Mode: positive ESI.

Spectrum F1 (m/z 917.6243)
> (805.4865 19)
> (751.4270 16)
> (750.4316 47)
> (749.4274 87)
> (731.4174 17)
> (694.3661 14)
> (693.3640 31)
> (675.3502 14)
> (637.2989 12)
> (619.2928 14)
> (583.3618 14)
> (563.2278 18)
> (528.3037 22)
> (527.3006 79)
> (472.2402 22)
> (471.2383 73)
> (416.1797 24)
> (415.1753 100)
Tentatively CC(C)(C)c1cc(CCC(=O)OCC(CO)(COC(=O)CCc2cc(C(C)(C)C)c(O)c(C(C)(C)C)c2)COC(=O)CCc2cc(C(C)(C)C)c(O)c(C(C)(C)C)c2)cc(C(C)(C)C)c1O (C56H84O10, [M+H]+). Confidence 0.66. Retention time: 713 s.
Possible structures for C56H84O10 [M+H]+ (probability): CC(C)(C)c1cc(CCC(=O)OCC(CO)(COC(=O)CCc2cc(C(C)(C)C)c(O)c(C(C)(C)C)c2)COC(=O)CCc2cc(C(C)(C)C)c(O)c(C(C)(C)C)c2)cc(C(C)(C)C)c1O: 0.66; not listed: 0.34

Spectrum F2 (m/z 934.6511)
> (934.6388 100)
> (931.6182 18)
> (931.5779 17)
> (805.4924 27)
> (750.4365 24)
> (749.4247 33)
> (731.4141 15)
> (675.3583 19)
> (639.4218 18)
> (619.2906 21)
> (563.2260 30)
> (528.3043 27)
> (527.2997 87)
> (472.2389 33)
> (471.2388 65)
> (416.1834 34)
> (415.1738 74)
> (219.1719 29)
Tentative composition C56H88NO10+. This ion alone may not settle the call. Confidence 0.75. Retention time: 713 s.

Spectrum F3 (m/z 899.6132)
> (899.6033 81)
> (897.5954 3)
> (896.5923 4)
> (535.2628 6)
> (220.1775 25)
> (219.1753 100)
Tentative composition C56H83O9+. This ion alone may not settle the call. Confidence 0.51. Retention time: 714 s.

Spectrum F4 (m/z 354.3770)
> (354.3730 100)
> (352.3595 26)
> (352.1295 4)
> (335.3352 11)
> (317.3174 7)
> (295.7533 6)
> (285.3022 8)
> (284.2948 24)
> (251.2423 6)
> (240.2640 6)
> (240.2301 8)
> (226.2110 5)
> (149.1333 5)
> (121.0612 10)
Tentative composition C23H48NO+. A better scan would help confirm this. Retention time: 717 s.

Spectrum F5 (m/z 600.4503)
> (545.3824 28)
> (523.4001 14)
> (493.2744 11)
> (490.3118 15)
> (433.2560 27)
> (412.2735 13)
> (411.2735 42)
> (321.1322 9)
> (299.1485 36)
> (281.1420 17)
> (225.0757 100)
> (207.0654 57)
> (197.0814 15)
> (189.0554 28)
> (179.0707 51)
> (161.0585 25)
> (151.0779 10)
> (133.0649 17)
Tentative composition C33H62NO8+. This ion alone may not settle the call. Confidence 0.62. Retention time: 722 s.

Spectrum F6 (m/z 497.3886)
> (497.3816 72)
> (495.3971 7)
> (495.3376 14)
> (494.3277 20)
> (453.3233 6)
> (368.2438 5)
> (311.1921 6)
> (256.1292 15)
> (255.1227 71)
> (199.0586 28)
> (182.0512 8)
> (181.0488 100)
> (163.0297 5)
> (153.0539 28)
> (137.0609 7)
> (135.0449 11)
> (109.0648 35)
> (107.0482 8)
C29H53O6+; most likely C29H52O6 as [M+H]+. No structure assigned. Confidence 0.79. Retention time: 731 s.

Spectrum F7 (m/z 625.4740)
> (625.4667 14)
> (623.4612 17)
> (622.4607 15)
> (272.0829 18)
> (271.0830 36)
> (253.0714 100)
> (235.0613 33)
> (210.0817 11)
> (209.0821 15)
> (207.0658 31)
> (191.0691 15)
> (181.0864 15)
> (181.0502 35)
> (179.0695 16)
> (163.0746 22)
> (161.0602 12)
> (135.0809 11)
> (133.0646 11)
Tentative composition C36H65O8+. Confidence 0.59. Retention time: 736 s.

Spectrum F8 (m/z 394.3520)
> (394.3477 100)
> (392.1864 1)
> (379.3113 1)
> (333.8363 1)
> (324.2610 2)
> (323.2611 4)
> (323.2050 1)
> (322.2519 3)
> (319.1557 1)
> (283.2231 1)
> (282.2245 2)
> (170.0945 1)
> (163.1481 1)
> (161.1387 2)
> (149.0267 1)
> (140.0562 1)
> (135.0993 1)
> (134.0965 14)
Tentative composition C21H48NO5+. This spectrum alone may not be enough to confirm it. Confidence 0.64. Retention time: 744 s.

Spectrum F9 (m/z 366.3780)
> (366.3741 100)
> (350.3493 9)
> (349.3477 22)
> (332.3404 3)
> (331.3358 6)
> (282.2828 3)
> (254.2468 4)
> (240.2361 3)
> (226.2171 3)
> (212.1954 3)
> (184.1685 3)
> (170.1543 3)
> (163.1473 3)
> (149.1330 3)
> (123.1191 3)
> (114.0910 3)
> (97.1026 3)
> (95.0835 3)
C24H48NO+; most likely C24H47NO as [M+H]+. No structure assigned. Confidence 0.91. Retention time: 745 s.

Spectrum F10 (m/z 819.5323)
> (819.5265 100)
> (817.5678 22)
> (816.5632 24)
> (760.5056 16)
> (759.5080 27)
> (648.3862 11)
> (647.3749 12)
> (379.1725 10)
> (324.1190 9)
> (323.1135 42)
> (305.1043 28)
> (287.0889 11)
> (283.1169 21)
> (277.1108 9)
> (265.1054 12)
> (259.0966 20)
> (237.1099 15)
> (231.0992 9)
Precursor loses C2H4O2 to 759.5080. C44H76NaO12+; most likely C44H76O12 as [M+Na]+. No structure assigned. Confidence 0.74. Retention time: 751 s.

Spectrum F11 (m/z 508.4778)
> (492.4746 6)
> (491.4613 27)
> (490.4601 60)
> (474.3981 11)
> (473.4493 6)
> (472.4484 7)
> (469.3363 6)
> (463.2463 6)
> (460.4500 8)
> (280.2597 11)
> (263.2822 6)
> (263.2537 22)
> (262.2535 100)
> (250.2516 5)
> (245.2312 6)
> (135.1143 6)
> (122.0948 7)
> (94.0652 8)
Tentatively the lipid Cer 32:2;O2 (C32H61NO3, [M+H]+). A better scan would help confirm this. Confidence 0.51. Retention time: 753 s.

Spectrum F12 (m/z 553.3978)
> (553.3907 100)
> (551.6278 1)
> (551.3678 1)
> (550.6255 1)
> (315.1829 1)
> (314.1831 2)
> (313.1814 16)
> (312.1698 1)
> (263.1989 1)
C30H58NaO5S+; most likely C30H58O5S as [M+Na]+. No structure assigned. Confidence 0.70. Retention time: 760 s.
Possible structures for C30H58O5S [M+Na]+ (probability): Didodecyl 3,3'-sulphinylbispropionate, CCCCCCCCCCCCOC(=O)CC[S+]([O-])CCC(=O)OCCCCCCCCCCCC: 0.37; not listed: 0.63

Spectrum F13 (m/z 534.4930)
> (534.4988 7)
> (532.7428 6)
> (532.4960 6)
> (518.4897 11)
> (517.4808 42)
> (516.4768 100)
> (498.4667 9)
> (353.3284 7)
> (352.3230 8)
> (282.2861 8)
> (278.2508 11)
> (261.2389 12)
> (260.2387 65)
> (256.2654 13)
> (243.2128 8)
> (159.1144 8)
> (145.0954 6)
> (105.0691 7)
Tentatively the lipid Cer 34:3;O2 (C34H63NO3, [M+H]+). Confidence 0.57. Retention time: 770 s.

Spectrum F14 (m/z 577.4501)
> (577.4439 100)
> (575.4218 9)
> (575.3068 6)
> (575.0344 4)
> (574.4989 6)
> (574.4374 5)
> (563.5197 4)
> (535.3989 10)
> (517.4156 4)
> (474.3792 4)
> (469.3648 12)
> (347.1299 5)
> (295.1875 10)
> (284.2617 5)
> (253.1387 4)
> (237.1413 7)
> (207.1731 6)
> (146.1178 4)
Precursor loses C3H6 to 535.3989. Tentative composition C35H61O6+. A better scan would help confirm this. Retention time: 778 s.

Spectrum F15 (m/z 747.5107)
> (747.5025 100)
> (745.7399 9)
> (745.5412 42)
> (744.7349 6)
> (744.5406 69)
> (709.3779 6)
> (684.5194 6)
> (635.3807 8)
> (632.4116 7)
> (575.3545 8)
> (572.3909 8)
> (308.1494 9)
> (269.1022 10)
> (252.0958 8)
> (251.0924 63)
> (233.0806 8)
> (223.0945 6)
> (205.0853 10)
Tentative composition C41H72NaO10+. Confidence 0.63. Retention time: 778 s.

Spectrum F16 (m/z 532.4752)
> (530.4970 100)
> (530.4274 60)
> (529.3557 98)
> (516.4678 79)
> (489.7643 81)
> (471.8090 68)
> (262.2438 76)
Tentative composition C32H63NNaO3+. This ion alone may not settle the call. Retention time: 782 s.

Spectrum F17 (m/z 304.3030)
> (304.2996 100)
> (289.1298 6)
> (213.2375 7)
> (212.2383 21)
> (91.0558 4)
[M]+ of C21H38N; a weak lead is Benzododecinium, CCCCCCCCCCCC[N+](C)(C)Cc1ccccc1 or something close to it. Confidence 0.66. Retention time: 796 s.
Possible structures for C21H38N [M]+ (probability): Benzododecinium, CCCCCCCCCCCC[N+](C)(C)Cc1ccccc1: 0.66; not listed: 0.34

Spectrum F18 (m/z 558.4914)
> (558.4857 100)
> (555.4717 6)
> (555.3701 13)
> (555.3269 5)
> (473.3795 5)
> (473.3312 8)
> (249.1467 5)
The ion is C34H65NNaO3+. This ion alone may not settle the call. Retention time: 799 s.

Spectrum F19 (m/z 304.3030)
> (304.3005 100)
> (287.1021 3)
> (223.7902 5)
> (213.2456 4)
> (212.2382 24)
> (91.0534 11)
Tentative composition C21H38N+. Confidence 0.80. Retention time: 827 s.

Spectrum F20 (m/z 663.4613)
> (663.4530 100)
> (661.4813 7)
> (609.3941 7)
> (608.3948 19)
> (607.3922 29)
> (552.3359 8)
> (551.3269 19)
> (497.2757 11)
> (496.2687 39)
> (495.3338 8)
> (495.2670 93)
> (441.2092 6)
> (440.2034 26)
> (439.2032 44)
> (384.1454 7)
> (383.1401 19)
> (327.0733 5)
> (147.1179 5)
Likely Tris(2,4-di-tert-butylphenyl)phosphate, CC(C)(C)c1ccc(OP(=O)(Oc2ccc(C(C)(C)C)cc2C(C)(C)C)Oc2ccc(C(C)(C)C)cc2C(C)(C)C)c(C(C)(C)C)c1 (C42H63O4P, [M+H]+). Class: Organic phosphoric acids and derivatives. Confidence 0.83. Retention time: 841 s.
Possible structures for C42H63O4P [M+H]+ (probability): Tris(2,4-di-tert-butylphenyl)phosphate, CC(C)(C)c1ccc(OP(=O)(Oc2ccc(C(C)(C)C)cc2C(C)(C)C)Oc2ccc(C(C)(C)C)cc2C(C)(C)C)c(C(C)(C)C)c1: 0.83; not listed: 0.17

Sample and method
Source: Cyanobacteria
Instrument: maXis
Preparation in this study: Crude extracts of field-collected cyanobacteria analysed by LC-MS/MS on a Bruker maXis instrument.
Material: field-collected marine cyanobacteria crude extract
Method: maXis LC-MS/MS
Study: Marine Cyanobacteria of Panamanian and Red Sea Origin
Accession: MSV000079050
